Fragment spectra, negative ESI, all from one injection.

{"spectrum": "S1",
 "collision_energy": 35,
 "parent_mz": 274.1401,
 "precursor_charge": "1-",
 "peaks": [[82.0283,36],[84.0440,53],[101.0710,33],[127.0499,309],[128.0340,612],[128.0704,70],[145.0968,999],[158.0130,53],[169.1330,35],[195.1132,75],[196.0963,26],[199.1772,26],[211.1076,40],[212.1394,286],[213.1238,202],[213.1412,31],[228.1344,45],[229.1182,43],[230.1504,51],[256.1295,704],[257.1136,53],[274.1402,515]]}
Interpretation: Tentative composition C11H20N3O5-. This spectrum alone may not be enough to confirm it. Eluted at 8.5 min.

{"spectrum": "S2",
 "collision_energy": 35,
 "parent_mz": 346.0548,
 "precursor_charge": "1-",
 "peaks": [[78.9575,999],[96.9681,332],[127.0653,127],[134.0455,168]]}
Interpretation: Composition C10H13N5O7P-; not identified further. A better scan would help confirm this. Some main peaks are unassigned, so the spectrum may be mixed. Eluted at 9.1 min.

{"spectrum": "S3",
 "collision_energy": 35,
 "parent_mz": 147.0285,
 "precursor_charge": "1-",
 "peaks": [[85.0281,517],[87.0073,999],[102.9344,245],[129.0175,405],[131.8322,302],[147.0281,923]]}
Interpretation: Losses from the precursor: H2O to 129.0175, C2H4O2 to 87.0073. Formula: undetermined. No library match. Eluted at 8.8 min.

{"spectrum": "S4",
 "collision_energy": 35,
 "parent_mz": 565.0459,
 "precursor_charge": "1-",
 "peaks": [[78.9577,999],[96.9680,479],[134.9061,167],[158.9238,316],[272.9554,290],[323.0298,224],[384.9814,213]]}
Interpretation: [M-H]- of C15H24N2O17P2; a weak lead is Uridine diphosphate glucose, O=c1nc(O)ccn1C1OC(COP(=O)(O)OP(=O)(O)OC2OC(CO)C(O)C(O)C2O)C(O)C1O or something close to it. Eluted at 9.3 min.

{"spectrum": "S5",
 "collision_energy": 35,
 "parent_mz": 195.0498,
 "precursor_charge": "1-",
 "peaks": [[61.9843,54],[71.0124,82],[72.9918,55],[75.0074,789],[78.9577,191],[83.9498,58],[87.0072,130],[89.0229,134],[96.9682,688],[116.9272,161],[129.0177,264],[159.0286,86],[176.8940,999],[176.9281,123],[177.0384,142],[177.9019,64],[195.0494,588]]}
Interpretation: Composition C6H11O7-; not identified further. The spectrum may be mixed. Eluted at 8.9 min.

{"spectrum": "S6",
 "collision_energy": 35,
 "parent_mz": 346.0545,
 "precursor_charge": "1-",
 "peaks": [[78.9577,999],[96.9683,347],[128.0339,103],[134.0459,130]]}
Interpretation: Composition C10H13N5O7P-; not identified further. A better scan would help confirm this. Eluted at 8.8 min.

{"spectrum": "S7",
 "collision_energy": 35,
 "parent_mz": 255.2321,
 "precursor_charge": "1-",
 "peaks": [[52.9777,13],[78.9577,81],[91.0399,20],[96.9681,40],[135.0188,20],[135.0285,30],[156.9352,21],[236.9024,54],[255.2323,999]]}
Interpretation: C16H31O2-; most likely C16H32O2 as [M-H]-. No structure assigned. Eluted at 8.7 min.

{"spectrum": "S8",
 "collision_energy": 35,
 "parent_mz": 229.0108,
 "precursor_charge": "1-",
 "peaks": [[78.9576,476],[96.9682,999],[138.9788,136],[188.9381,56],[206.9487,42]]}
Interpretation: Composition C5H10O8P-; not identified further. A better scan would help confirm this. Eluted at 8.2 min.

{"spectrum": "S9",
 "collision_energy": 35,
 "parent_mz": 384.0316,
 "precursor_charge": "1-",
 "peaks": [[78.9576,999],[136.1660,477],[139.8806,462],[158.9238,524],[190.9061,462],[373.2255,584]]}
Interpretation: Likely inorganic or metal-containing ion. (p = 0.65). Eluted at 9.1 min.

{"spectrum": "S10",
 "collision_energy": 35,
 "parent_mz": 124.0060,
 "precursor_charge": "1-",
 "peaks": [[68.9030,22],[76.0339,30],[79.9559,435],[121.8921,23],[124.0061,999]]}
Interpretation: Likely inorganic or metal-containing ion. A better scan would help confirm this. (p = 0.78). Eluted at 8.8 min.

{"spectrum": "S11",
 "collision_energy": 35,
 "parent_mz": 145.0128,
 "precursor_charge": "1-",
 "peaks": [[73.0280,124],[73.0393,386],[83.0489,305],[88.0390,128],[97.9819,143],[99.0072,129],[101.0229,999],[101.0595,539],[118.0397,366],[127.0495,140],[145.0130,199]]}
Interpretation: Losses from the precursor: CO2 to 101.0229, CH2O2 to 99.0072. Formula: undetermined. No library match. Eluted at 8.4 min.

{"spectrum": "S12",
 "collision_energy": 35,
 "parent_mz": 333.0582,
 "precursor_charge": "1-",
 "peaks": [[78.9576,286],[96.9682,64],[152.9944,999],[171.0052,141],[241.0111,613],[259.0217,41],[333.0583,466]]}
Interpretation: Tentative composition C9H18O11P-. Another ion of the same compound would help confirm this. Eluted at 8.3 min.

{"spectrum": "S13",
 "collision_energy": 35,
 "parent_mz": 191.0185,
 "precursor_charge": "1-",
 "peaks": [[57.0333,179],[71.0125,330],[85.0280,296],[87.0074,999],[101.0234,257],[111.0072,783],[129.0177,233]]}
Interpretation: Tentative composition C6H7O7-. A better scan would help confirm this. Eluted at 8.9 min.

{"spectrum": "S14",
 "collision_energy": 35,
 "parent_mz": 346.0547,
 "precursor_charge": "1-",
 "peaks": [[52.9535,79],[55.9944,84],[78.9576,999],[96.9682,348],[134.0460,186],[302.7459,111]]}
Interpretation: Tentative composition C10H13N5O7P-. A better scan would help confirm this. Eluted at 9.6 min.

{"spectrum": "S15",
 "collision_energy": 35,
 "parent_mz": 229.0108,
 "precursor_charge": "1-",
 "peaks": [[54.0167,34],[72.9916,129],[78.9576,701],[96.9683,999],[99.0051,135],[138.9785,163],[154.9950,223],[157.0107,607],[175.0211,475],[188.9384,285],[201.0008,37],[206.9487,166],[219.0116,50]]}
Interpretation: Composition C5H10O8P-; not identified further. A better scan would help confirm this. Some main peaks are unassigned, so the spectrum may be mixed. The spectrum may be mixed. Eluted at 8.6 min.

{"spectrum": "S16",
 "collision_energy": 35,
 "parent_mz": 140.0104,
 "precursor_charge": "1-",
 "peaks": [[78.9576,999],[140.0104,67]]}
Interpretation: Composition C2H7NO4P-; not identified further. Eluted at 8.8 min.

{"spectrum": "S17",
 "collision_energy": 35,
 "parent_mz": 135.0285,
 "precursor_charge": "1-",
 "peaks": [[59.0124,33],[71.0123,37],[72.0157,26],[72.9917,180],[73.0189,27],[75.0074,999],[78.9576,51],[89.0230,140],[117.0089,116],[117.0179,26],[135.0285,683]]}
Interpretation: Composition C4H7O5-; not identified further. Eluted at 9.1 min.

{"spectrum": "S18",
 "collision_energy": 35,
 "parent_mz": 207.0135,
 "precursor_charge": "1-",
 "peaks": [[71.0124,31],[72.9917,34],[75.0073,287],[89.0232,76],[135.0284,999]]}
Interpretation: Tentative composition C6H7O8-. A better scan would help confirm this. Eluted at 8.6 min.

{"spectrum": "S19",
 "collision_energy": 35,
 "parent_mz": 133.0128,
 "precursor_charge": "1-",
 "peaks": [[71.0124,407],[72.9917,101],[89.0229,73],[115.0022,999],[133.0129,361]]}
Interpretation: Losses from the precursor: H2O to 115.0022, C2H4O2 to 72.9917. Formula: undetermined. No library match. Eluted at 8.7 min.

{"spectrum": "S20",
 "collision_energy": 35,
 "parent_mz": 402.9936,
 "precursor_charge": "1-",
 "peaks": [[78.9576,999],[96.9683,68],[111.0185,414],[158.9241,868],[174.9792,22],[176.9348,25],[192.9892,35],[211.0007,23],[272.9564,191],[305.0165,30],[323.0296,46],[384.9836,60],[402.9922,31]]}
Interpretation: [M-H]- of C9H14N2O12P2, probably Uridine 5'-diphosphate, O=c1ccn(C2OC(COP(=O)(O)OP(=O)(O)O)C(O)C2O)c(=O)[nH]1. Eluted at 9.3 min.

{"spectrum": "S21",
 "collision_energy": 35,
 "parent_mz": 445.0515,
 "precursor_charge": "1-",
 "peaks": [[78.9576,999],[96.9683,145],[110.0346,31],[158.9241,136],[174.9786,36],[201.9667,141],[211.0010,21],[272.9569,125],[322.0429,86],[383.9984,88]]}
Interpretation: [M-H]- of C11H20N4O11P2, probably Cdp-ethanolamine, NCCOP(=O)(O)OP(=O)(O)OCC1OC(n2ccc(N)nc2=O)C(O)C1O. Eluted at 8.5 min.

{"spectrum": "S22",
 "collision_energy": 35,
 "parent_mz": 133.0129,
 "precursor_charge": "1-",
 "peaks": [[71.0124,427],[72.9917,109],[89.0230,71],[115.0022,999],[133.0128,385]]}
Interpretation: Losses from the precursor: H2O to 115.0022, C2H4O2 to 72.9917. Formula: undetermined. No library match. Eluted at 8.4 min.

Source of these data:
Sample origin: Mus musculus
Mass spectrometer: Thermo Q Exactive Orbitrap
Study design: Atlas of fetal mouse metabolism during mid-to-late gestation in normal and diabetic (Akita) pregnancy using 13C-glucose infusion. Fetal tissues were harvested at several embryonic days and infusion time points. This dataset covers placenta samples from wild type and Akita dams.
Preparation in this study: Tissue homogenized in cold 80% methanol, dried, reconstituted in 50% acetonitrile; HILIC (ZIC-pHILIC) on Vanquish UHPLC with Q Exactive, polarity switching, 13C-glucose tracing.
Sample: genotype: wild type; material: placenta; method: HILIC, polarity switching, 13C-glucose tracing; chromatography: HILIC; SeQuant ZIC-HILIC (150 x 2.1mm,5um)
Data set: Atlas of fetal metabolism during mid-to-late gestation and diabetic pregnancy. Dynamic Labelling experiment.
